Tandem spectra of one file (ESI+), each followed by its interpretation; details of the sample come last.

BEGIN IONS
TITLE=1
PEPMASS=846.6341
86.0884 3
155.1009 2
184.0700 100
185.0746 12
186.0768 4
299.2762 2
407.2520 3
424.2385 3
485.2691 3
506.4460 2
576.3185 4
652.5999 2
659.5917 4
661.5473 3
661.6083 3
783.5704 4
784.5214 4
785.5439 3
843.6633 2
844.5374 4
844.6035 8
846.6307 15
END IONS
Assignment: Ion formula probably C50H89NO7P+. RT = 8.7 min

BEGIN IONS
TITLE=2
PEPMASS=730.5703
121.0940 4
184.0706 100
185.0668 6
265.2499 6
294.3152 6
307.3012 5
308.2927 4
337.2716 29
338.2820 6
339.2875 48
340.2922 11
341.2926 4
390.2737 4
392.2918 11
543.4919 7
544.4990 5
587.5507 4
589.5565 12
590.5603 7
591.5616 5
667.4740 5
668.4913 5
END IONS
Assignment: Ion formula C41H81NO7P+; adduct and structure open. RT = 8.8 min

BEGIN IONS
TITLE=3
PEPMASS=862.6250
113.0520 8
113.1269 7
184.0706 100
185.0706 11
196.0648 9
203.1703 6
220.1391 7
319.2858 9
361.2870 9
365.1263 11 C22H22O3P+
387.2858 13 C25H39O3+
502.5023 8
603.5280 31
604.5338 20
605.5474 20 C39H73O4+
606.5401 9
677.5327 8
725.5457 7
746.5702 6
759.6875 9
799.5154 7
859.6086 8
END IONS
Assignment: Ion formula probably C50H89NO8P+. This scan alone may not settle the call. RT = 8.9 min

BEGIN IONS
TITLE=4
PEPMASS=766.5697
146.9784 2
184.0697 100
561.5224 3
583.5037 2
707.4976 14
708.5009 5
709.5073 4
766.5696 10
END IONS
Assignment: Ion formula C44H81NO7P+; adduct and structure open. RT = 8.9 min

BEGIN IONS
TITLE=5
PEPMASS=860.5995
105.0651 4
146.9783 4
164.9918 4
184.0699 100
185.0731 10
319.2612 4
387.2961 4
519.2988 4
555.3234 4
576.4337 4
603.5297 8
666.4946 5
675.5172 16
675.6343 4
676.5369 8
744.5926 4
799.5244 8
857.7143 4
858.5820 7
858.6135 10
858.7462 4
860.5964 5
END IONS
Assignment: Ion formula probably C46H87NO11P+. RT = 9.0 min

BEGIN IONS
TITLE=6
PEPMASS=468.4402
84.0781 2
85.0601 2
102.0858 16
124.0815 2
195.1774 2
269.2652 2
279.1931 2
311.2940 100 C20H39O2+
312.2989 26
313.2978 3
328.3194 6 C20H42NO2+
329.3216 2
368.3504 87 C23H46NO2+
369.3542 35
370.3490 3
394.3647 2
412.3741 3
468.4386 22 C29H58NO3+ (precursor)
END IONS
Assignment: Tentatively CCCCCCCCCCCCCCCCCC(=O)OCCN1C(C)(C)CC(O)CC1(C)C or a related isomer (C29H57NO3, [M+H]+). Likely class: Fatty Acyls. RT = 9.0 min.
Chance of each structure for C29H57NO3 [M+H]+: CCCCCCCCCCCCCCCCCC(=O)OCCN1C(C)(C)CC(O)CC1(C)C: 0.61 | something else: 0.39

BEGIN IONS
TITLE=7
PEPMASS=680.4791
184.0686 3
439.2002 14 C26H32O4P+
495.2637 100 C30H40O4P+
495.5177 3
496.2703 26
497.2737 3
537.5256 3
551.3284 88 C34H48O4P+
551.4330 3
551.5475 2
552.3328 42
553.3257 5
607.3897 100 C38H56O4P+
608.3928 40
609.3948 8
663.4506 51 C42H64O4P+
664.4573 28
665.4526 6
END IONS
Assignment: Likely Tris(2,4-di-tert-butylphenyl)phosphate, CC(C)(C)c1ccc(OP(=O)(Oc2ccc(C(C)(C)C)cc2C(C)(C)C)Oc2ccc(C(C)(C)C)cc2C(C)(C)C)c(C(C)(C)C)c1 or a close isomer (C42H63O4P, [M+NH4]+). RT = 9.0 min.
Chance of each structure for C42H63O4P [M+NH4]+: Tris(2,4-di-tert-butylphenyl)phosphate, CC(C)(C)c1ccc(OP(=O)(Oc2ccc(C(C)(C)C)cc2C(C)(C)C)Oc2ccc(C(C)(C)C)cc2C(C)(C)C)c(C(C)(C)C)c1: 0.40 | something else: 0.60

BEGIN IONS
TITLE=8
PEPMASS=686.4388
184.0722 5
195.1396 2
206.0957 2 C15H12N+
281.2838 2 C19H37O+
337.2139 2
338.2695 2 C20H36NO3+
352.1779 3
419.1901 3
441.2049 2 C22H34O7P+
476.3575 2
498.2574 2 C25H41NO7P+
542.3599 2 C29H53NO6P+
551.3467 2 C31H52O6P+
553.3661 2 C31H54O6P+
554.3399 2
607.4435 2
609.3808 2
610.4017 2 C30H61NO9P+
622.4873 2
629.4650 2
672.6571 2
686.4391 100 C36H65NO9P+ (precursor)
END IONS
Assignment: Tentatively the lipid LPS 30:4 (C36H64NO9P, [M+H]+). RT = 9.0 min

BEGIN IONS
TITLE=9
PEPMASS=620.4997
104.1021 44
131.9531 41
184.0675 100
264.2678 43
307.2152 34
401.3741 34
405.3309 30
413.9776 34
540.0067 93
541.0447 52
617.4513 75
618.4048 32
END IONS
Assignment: Ion formula probably C34H71NO6P+. Much of the strong signal is not assigned to this ion. RT = 9.2 min

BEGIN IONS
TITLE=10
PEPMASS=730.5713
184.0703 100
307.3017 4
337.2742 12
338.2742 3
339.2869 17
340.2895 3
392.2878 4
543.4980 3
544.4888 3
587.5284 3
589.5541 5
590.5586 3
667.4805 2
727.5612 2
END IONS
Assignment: Ion formula C41H81NO7P+; adduct and structure open. RT = 9.2 min

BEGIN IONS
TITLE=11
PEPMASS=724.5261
121.0977 4
131.0779 4
133.0983 4
146.9766 4
175.1435 7
184.0694 100
185.0721 14
203.1800 6 C15H23+
266.2827 8 C18H36N+
269.2253 7 C20H29+
279.2652 12 C19H35O+
337.2697 16 C21H37O3+
339.2936 4
361.2728 75 C23H37O3+
362.2767 16
363.2838 9
364.2578 25 C18H39NO4P+
542.4913 36 C36H64NO2+
543.4926 12
583.5128 8
666.4832 44 C38H69NO6P+
667.4841 15
END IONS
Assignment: Ion formula C41H75NO7P+; adduct and structure open. RT = 9.4 min

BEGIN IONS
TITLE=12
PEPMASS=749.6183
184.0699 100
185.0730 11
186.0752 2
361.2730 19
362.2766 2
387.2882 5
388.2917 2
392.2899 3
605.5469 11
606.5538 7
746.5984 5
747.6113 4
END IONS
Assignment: Ion formula probably C41H86N2O7P+. This ion alone may not settle the call. RT = 9.5 min

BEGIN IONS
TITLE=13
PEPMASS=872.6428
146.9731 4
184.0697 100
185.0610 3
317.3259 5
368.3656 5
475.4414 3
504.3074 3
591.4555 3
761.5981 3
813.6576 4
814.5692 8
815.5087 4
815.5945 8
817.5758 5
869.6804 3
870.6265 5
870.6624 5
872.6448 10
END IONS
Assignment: Ion formula probably C52H91NO7P+. This scan alone may not settle the call. RT = 9.5 min

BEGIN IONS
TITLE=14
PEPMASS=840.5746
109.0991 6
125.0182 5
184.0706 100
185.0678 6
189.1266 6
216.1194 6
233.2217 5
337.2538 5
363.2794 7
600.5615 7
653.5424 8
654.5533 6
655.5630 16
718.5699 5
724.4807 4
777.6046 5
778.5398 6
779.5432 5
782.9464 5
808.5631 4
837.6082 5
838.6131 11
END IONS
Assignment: Ion formula probably C46H83NO10P+. RT = 9.5 min

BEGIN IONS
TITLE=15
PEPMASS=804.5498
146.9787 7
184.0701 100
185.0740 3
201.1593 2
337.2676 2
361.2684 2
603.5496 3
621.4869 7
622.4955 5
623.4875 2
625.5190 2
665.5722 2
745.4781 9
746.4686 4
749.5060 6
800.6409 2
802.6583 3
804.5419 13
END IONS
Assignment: Ion formula C46H79NO8P+; adduct and structure open. RT = 9.7 min

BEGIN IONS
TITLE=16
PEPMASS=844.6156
107.0759 6
109.0932 6
124.9954 4
146.9722 5
164.9882 6
184.0702 100
387.0352 5
408.1805 4
467.1778 5
503.3989 4
656.5580 4
659.5120 4
660.5530 4
661.5939 5
662.5807 4
663.5610 4
741.5709 6
772.3969 5
785.5632 5
788.5603 4 C44H80NNaO7P+
842.6486 11
844.6060 8
END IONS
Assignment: Ion formula probably C48H88NNaO7P+. This ion alone may not settle the call. RT = 9.7 min

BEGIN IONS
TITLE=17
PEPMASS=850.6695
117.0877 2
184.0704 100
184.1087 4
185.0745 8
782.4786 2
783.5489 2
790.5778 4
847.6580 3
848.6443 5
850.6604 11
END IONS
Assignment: Ion formula C50H93NO7P+; adduct and structure open. This scan alone may not settle the call. RT = 9.9 min

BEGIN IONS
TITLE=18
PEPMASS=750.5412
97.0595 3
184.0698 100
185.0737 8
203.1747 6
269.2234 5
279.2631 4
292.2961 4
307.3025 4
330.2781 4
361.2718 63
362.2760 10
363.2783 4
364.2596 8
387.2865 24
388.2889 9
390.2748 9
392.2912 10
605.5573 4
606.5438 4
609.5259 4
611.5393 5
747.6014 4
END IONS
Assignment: Ion formula C43H77NO7P+; adduct and structure open. RT = 9.9 min

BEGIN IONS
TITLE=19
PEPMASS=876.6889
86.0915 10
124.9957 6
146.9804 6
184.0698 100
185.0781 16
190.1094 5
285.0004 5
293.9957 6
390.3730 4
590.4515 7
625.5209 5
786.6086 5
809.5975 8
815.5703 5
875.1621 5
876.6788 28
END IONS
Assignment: Ion formula C52H95NO7P+; adduct and structure open. This scan alone may not settle the call. RT = 10.0 min

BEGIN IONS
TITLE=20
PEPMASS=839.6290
146.9754 18
149.1275 7 C6H17N2O2+
184.0712 100
186.0763 5
201.1890 6
203.1673 6
467.2611 5
653.5504 11
655.5586 18
779.5259 5
782.5057 7
791.5885 5
839.6354 10
END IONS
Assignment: Ion formula probably C47H88N2O8P+. RT = 10.1 min

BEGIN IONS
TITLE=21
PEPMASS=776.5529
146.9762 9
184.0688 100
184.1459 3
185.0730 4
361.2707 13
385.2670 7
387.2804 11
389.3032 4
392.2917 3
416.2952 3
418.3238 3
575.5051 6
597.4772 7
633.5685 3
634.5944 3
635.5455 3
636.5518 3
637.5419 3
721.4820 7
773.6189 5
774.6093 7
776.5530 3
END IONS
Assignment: Ion formula probably C45H79NO7P+. Much of the strong signal is not assigned to this ion. RT = 10.4 min

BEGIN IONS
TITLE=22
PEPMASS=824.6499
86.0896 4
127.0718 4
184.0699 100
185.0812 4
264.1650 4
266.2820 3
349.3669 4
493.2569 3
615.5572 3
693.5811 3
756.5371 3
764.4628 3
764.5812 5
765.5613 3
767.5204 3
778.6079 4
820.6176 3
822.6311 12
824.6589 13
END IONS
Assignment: Ion formula probably C48H91NO7P+. This scan alone may not settle the call. RT = 10.5 min

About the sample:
Species: Homo sapiens
Instrument: maXis
Run details: clinical group: cystic fibrosis; material: sputum; method: Bruker maXis Impact II, C18 reversed-phase LC-MS/MS; extract: ethyl acetate and methanol
Project: Longitudinal CF Sputum Samples
Keywords: Cystic Fibrosis
Repository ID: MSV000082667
